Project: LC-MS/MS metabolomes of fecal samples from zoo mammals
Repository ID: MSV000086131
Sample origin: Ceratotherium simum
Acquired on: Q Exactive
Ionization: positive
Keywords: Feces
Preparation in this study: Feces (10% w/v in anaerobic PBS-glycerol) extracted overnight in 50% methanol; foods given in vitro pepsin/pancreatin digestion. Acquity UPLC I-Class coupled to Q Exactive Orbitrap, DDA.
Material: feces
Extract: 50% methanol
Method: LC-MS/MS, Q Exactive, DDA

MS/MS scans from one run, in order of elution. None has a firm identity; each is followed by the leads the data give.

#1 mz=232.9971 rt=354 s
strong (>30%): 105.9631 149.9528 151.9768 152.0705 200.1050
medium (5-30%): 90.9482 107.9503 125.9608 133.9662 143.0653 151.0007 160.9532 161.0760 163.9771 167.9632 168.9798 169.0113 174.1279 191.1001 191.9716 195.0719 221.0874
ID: Likely inorganic or metal-containing ion. Estimated probability 0.80.

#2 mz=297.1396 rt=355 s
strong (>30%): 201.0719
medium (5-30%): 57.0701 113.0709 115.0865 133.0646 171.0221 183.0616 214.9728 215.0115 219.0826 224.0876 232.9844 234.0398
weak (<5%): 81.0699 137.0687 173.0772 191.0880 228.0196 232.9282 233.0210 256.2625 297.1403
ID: Likely metal adduct ion. Estimated probability 0.58.

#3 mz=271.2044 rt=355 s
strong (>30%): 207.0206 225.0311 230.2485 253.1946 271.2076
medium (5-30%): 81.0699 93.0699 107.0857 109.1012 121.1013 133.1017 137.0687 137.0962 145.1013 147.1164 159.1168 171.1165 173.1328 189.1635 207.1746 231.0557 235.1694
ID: Losses from the precursor: H2O to 253.1946. Fragments with one fitting formula: 173.1328 C13H17+, 171.1165 C13H15+, 159.1168 C12H15+, 147.1164 C11H15+, 145.1013 C11H13+, 137.0962 C9H13O+, 133.1017 C10H13+, 121.1013 C9H13+, 109.1012 C8H13+, 107.0857 C8H11+, 93.0699 C7H9+, 81.0699 C6H9+.

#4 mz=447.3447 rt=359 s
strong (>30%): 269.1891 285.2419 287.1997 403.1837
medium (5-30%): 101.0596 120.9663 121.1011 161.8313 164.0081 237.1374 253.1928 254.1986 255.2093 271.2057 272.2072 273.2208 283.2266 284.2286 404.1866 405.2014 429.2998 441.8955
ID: Ion formula probably C28H47O4+.

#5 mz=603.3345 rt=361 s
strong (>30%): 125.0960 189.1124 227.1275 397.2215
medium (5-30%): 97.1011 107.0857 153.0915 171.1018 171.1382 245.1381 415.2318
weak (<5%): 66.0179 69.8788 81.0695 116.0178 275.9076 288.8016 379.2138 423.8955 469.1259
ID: Ion formula probably C30H51O12+.
Assigned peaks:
  97.1011: C7H13+
  107.0857: C8H11+
  125.0960: C8H13O+
  153.0915: C9H13O2+
  171.1018: C9H15O3+
  171.1382: C10H19O2+
  189.1124: C9H17O4+
  227.1275: C12H19O4+
  245.1381: C12H21O5+
  397.2215: C21H33O7+
  415.2318: C21H35O8+ (C9H16O4 lost)

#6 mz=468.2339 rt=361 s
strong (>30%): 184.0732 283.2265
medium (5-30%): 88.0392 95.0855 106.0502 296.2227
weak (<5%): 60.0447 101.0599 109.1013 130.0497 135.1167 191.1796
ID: Tentatively the lipid LPS 14:1 (C20H38NO9P, [M+H]+). Estimated probability 0.59.
Assigned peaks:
  88.0392: C3H6NO2+
  95.0855: C7H11+
  106.0502: C3H8NO3+
  130.0497: C5H8NO3+
  135.1167: C10H15+
  184.0732: C5H15NO4P+
  283.2265: C17H31O3+ (C3H8NO6P lost)
  296.2227: C17H30NO3+ (C3H9O6P lost)

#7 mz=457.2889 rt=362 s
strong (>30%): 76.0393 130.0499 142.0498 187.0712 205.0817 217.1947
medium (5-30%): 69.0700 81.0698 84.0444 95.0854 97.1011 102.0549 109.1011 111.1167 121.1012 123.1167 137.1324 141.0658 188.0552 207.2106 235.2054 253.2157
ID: Ion formula probably C23H41N2O7+. Estimated probability 0.56.
Assigned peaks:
  69.0700: C5H9+
  76.0393: C2H6NO2+
  81.0698: C6H9+
  84.0444: C4H6NO+
  95.0854: C7H11+
  97.1011: C7H13+
  102.0549: C4H8NO2+
  109.1011: C8H13+
  111.1167: C8H15+
  121.1012: C9H13+
  123.1167: C9H15+
  130.0499: C5H8NO3+
  137.1324: C10H17+
  141.0658: C6H9N2O2+
  142.0498: C6H8NO3+
  187.0712: C7H11N2O4+
  188.0552: C7H10NO5+
  205.0817: C7H13N2O5+
  207.2106: C15H27+
  217.1947: C16H25+
  235.2054: C16H27O+
  253.2157: C16H29O2+

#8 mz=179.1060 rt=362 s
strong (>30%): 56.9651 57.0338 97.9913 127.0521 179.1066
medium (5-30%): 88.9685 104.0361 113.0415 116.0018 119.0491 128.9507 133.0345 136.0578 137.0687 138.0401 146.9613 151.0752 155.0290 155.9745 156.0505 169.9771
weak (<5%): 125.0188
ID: Ion formula probably C11H15O2+. This spectrum alone may not be enough to confirm it. Much of the strong signal is not assigned to this ion.
